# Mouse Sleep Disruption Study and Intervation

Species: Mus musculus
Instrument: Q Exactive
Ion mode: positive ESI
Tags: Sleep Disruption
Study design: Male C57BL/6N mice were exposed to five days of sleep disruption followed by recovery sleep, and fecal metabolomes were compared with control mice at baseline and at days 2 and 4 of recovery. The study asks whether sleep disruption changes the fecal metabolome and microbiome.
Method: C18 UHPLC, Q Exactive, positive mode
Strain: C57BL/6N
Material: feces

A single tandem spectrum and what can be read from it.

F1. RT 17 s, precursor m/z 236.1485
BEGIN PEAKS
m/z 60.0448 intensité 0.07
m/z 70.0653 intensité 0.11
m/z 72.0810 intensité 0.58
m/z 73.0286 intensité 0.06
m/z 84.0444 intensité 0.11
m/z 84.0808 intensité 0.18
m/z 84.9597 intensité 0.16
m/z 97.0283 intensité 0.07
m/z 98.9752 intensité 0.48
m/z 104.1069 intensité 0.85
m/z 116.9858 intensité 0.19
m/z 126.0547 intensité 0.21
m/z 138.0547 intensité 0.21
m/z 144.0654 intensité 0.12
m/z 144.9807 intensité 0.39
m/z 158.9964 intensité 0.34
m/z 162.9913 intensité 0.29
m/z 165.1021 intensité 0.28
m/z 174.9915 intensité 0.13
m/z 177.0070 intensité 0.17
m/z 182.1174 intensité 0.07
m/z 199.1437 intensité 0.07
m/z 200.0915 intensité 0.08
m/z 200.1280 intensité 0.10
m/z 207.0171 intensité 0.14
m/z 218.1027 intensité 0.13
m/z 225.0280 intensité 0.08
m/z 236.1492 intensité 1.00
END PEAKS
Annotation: Mass differences fit 2 H2O to 200.1280, C5H8O4 to 104.1069. Small ions: 104.1069 C5H14NO+, 84.0808 C5H10N+, 73.0286 C3H5O2+, 72.0810 C4H10N+, 70.0653 C4H8N+, 60.0448 C2H6NO+. Often a marker: 104.1069 (choline), 84.0808 (lysine or pipecolate immonium); isomers are possible.
